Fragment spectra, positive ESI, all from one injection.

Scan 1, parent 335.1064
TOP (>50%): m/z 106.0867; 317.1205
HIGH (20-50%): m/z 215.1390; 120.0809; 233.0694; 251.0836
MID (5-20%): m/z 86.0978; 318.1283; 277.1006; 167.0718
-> Small ions: 120.0809 C8H10N+, 106.0867 C4H12NO2+. RT 1.5 min.

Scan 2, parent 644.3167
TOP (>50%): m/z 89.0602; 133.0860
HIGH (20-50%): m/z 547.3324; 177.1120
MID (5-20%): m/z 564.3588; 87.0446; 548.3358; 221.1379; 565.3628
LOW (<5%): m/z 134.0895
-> [M+NH4]+ of C24H50O16S; best candidate, uncertain: O=S(=O)(O)OCCOCCOCCOCCOCCOCCOCCOCCOCCOCCOCCOCCO. RT 2.3 min.
Peaks: 87.0446 C4H7O2+; 89.0602 C4H9O2+; 221.1379 C10H21O5+; 547.3324 C24H51O13+ (H3NO3S lost)
Chance of each structure for C24H50O16S [M+NH4]+: O=S(=O)(O)OCCOCCOCCOCCOCCOCCOCCOCCOCCOCCOCCOCCO: 0.64; something else: 0.36

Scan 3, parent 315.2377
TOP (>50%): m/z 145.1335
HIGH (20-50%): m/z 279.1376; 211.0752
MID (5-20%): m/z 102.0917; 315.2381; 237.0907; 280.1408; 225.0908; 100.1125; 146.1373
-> Small ions: 102.0917 C5H12NO+, 100.1125 C6H14N+. RT 2.4 min.

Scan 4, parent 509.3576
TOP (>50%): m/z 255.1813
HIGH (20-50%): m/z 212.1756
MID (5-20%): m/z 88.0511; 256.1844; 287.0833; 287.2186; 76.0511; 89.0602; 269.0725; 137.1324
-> The ion at 255.1813 would be the monomer if this is a proton-bound dimer. Small ions: 137.1324 C10H17+, 89.0602 C4H9O2+. RT 3.1 min.

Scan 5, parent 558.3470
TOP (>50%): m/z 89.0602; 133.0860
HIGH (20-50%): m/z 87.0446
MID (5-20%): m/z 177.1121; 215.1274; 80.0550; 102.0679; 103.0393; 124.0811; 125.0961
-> C25H52NO12+; most likely C25H48O12 as [M+NH4]+. No structure assigned. This scan alone may not settle the call. RT 3.5 min.
Peaks: 87.0446 C4H7O2+; 89.0602 C4H9O2+; 103.0393 C4H7O3+; 125.0961 C8H13O+; 215.1274 C11H19O4+
Chance of each structure for C25H48O12 [M+NH4]+: O=C(O)CCCCCCCC(=O)OCCOCCOCCOCCOCCOCCOCCOCCO (in silico): 0.07; O=C(CCCCCCCC(=O)OCCOCCOCCOCCO)OCCOCCOCCOCCO (in silico): 0.03; something else: 0.90

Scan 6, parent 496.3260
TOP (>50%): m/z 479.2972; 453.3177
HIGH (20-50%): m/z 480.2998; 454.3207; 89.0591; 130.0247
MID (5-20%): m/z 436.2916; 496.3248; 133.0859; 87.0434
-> Small ions: 89.0591 C4H9O2+, 87.0434 C4H7O2+. RT 3.5 min.

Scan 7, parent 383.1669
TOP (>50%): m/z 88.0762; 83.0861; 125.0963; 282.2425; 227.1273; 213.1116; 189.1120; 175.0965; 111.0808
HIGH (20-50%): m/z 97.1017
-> Small ions: 111.0808 C7H11O+, 97.1017 C7H13+, 88.0762 C4H10NO+, 83.0861 C6H11+. RT 3.8 min.

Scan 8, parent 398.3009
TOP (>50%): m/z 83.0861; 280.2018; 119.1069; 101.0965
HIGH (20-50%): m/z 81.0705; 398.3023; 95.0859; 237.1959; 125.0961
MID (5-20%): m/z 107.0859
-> Small ions: 119.1069 C6H15O2+, 107.0859 C8H11+, 101.0965 C6H13O+, 95.0859 C7H11+, 83.0861 C6H11+, 81.0705 C6H9+. Formula candidates: C21H40N3O4+ (score 0.42, explains 93%). RT 3.8 min.

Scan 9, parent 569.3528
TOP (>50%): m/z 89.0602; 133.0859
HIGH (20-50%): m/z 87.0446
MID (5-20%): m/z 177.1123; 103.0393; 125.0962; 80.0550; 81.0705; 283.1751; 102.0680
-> Tentative composition C40H45N2O+. This ion alone may not settle the call. Some main peaks are unassigned, so the spectrum may be mixed. RT 3.9 min.

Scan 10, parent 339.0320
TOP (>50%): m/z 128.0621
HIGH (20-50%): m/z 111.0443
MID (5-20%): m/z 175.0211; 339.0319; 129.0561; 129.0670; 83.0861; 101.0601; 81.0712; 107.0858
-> Small ions: 111.0443 C6H7O2+, 107.0858 C8H11+, 101.0601 C5H9O2+, 83.0861 C6H11+. RT 3.9 min.

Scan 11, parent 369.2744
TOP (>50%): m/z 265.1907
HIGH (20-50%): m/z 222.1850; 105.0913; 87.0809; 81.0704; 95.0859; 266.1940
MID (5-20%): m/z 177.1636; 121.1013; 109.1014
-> Tentative composition C20H37N2O4+. RT 4.0 min.
Peaks: 81.0704 C6H9+; 87.0809 C5H11O+; 95.0859 C7H11+; 105.0913 C5H13O2+; 109.1014 C8H13+; 121.1013 C9H13+; 177.1636 C13H21+; 222.1850 C14H24NO+; 265.1907 C15H25N2O2+

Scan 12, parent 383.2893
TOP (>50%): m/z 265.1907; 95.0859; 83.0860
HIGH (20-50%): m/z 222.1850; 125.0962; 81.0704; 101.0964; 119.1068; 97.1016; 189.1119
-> C21H39N2O4+; most likely C21H38N2O4 as [M+H]+. No structure assigned. RT 4.1 min.
Peaks: 81.0704 C6H9+; 83.0860 C6H11+; 95.0859 C7H11+; 97.1016 C7H13+; 101.0964 C6H13O+; 119.1068 C6H15O2+; 125.0962 C8H13O+; 189.1119 C9H17O4+; 222.1850 C14H24NO+; 265.1907 C15H25N2O2+

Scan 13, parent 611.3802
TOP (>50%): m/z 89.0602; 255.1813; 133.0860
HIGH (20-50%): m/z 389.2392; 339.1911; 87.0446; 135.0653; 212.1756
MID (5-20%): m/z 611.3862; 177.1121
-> Small ions: 89.0602 C4H9O2+, 87.0446 C4H7O2+. RT 4.1 min.

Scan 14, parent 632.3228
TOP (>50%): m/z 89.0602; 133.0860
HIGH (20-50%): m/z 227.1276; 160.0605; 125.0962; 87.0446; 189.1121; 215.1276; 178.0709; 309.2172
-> Small ions: 89.0602 C4H9O2+, 87.0446 C4H7O2+. Formula candidates: C37H46NO8+ (score 0.22, explains 95%). RT 4.3 min.

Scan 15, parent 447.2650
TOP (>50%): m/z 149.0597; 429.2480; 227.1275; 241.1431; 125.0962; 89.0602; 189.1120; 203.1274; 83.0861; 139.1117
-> Small ions: 89.0602 C4H9O2+, 83.0861 C6H11+. RT 4.3 min.

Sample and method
Listed for the study as a whole: Homo sapiens, environmental samples
MS platform: Orbitrap (Q-Exactive)
Preparation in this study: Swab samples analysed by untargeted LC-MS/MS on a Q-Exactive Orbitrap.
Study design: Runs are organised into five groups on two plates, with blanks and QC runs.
This injection: material: swab
